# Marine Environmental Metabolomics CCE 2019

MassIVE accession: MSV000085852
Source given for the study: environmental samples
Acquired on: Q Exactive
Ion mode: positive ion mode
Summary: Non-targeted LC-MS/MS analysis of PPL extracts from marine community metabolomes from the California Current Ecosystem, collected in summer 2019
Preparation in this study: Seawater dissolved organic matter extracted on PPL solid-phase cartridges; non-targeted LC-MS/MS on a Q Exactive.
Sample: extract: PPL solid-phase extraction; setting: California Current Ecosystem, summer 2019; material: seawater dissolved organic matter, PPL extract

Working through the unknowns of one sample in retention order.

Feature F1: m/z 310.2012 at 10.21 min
81.071 97 C6H9+
95.086 103 C7H11+
97.065 520 C6H9O+
98.985 281
109.102 124 C8H13+
191.106 165 C12H15O2+ (C5H13NO2 lost)
193.121 158
207.102 112 C12H15O3+ (C5H13NO lost)
209.117 574 C12H17O3+ (C5H11NO lost)
265.180 999 C16H25O3+ (CH3NO lost)
Result: C17H28NO4+; most likely C17H24O4 as [M+NH4]+. No structure assigned. Confidence 0.82.

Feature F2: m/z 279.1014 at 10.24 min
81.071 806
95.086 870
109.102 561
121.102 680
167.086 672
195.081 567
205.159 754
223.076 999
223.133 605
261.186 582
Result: Ion formula probably C18H15O3+.

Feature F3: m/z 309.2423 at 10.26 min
85.029 882 C4H5O2+
87.045 161 C4H7O2+
115.039 999 C5H7O3+ (C14H26 lost)
133.101 150 C10H13+ (C9H20O3 lost)
161.096 141 C11H13O+ (C8H20O2 lost)
165.055 165
175.112 383
193.122 293 C12H17O2+ (C7H16O lost)
221.117 983
253.144 216
Result: Ion formula probably C19H33O3+. Confidence 0.79.

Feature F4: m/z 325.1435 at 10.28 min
95.086 468 C7H11+
167.086 537 C13H11+ (C7H10O4 lost)
195.081 473 C14H11O+ (C6H10O3 lost)
209.117 634
223.075 999 C15H11O2+ (C5H10O2 lost)
233.060 991
237.111 572
251.071 480 C16H11O3+ (C4H10O lost)
251.107 469 C17H15O2+ (C3H6O2 lost)
289.216 679
Result: Ion formula probably C20H21O4+. Confidence 0.84.

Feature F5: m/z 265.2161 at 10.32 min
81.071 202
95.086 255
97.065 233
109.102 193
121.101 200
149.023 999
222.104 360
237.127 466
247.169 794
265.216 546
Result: The ion is C17H29O2+.

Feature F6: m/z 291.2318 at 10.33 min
95.086 296 C7H11+ (C12H20O2 lost)
107.086 225 C8H11+ (C11H20O2 lost)
121.102 261 C9H13+ (C10H18O2 lost)
123.081 208 C8H11O+ (C11H20O lost)
135.117 211 C10H15+ (C9H16O2 lost)
137.096 188 C9H13O+ (C10H18O lost)
175.112 457 C12H15O+ (C7H16O lost)
233.154 555 C15H21O2+ (C4H10 lost)
263.237 621 C18H31O+ (CO lost)
291.232 999 C19H31O2+ (precursor)
Result: C19H31O2+; most likely C19H30O2 as [M+H]+. No structure assigned. Confidence 0.76.

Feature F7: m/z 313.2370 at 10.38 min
81.071 200 C6H9+
93.070 145 C7H9+
95.086 220 C7H11+
107.086 151 C8H11+
121.102 138 C9H13+ (C9H20O4 lost)
249.149 282
253.216 145 C16H29O2+ (C2H4O2 lost)
263.201 882 C17H27O2+ (CH6O2 lost)
281.117 150
281.211 999
Result: The ion is C18H33O4+. Confidence 1.00.

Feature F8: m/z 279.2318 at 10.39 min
81.071 327 C6H9+ (C12H22O2 lost)
95.086 385 C7H11+ (C11H20O2 lost)
107.086 407 C8H11+ (C10H20O2 lost)
109.102 307 C8H13+ (C10H18O2 lost)
121.102 282 C9H13+ (C9H18O2 lost)
219.057 211
219.174 223 C15H23O+ (C3H8O lost)
220.178 838
237.176 254
279.232 999 C18H31O2+ (precursor)
Result: The ion is C18H31O2+. Confidence 1.00.

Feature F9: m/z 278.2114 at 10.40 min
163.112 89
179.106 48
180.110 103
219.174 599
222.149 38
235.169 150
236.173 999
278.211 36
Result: Ion formula probably C17H28NO2+.

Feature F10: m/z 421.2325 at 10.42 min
81.070 103 C6H9+
95.086 125 C7H11+
107.086 101 C8H11+
109.102 134 C8H13+
119.086 89 C9H11+
121.102 127 C9H13+
133.101 106 C10H13+
146.982 280 C2H5NaO4P+
321.145 277 C12H27NaO6P+ (C6H12O lost)
421.234 999 C18H39NaO7P+ (precursor)
Result: [M+Na]+ of C18H39O7P, probably Tri(butoxyethyl)phosphate, CCCCOCCOP(=O)(OCCOCCCC)OCCOCCCC. Likely class: Organic phosphoric acids and derivatives. This scan alone may not settle the call. Confidence 0.72.
Structure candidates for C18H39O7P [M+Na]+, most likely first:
  0.77 Tri(butoxyethyl)phosphate, CCCCOCCOP(=O)(OCCOCCCC)OCCOCCCC
  0.04 tris[2-(2-methylpropoxy)ethyl] phosphate, CC(C)COCCOP(=O)(OCCOCC(C)C)OCCOCC(C)C
  0.19 none of these

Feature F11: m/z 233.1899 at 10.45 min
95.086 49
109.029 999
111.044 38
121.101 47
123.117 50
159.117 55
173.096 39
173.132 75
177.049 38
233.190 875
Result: The ion is C16H25O+.

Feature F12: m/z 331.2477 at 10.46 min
81.071 561 C6H9+
95.086 538 C7H11+
121.101 632 C9H13+
123.081 526 C8H11O+
169.104 517
170.108 524
249.185 999
261.148 506
271.170 486
299.164 559
Result: Ion formula probably C18H35O5+. Confidence 0.85.

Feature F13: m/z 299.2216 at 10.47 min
81.071 202 C6H9+
93.070 259 C7H9+
95.086 218 C7H11+
121.101 339 C9H13+ (C8H18O4 lost)
133.101 239 C10H13+ (C7H18O4 lost)
147.117 257 C11H15+ (C6H16O4 lost)
203.180 344 C15H23+ (C2H8O4 lost)
221.190 215 C15H25O+ (C2H6O3 lost)
249.185 801 C16H25O2+ (CH6O2 lost)
285.206 999 C16H29O4+ (CH2 lost)
Result: Tentatively the lipid FA 16:2;O2 methyl ester (C17H30O4, [M+H]+). Confidence 0.54.

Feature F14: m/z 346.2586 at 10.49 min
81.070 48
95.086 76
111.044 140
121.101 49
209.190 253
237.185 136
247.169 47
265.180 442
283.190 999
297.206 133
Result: C18H36NO5+; most likely C18H32O5 as [M+NH4]+. No structure assigned.

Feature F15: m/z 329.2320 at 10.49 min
81.071 223 C6H9+
95.086 296 C7H11+
99.044 174 C5H7O2+
111.044 301 C6H7O2+
189.091 221
209.190 409 C14H25O+ (C4H8O4 lost)
237.185 228 C15H25O2+ (C3H8O3 lost)
265.180 555
283.190 999 C16H27O4+ (C2H6O lost)
294.251 230
Result: C18H33O5+; most likely C18H32O5 as [M+H]+. No structure assigned. Confidence 0.83.
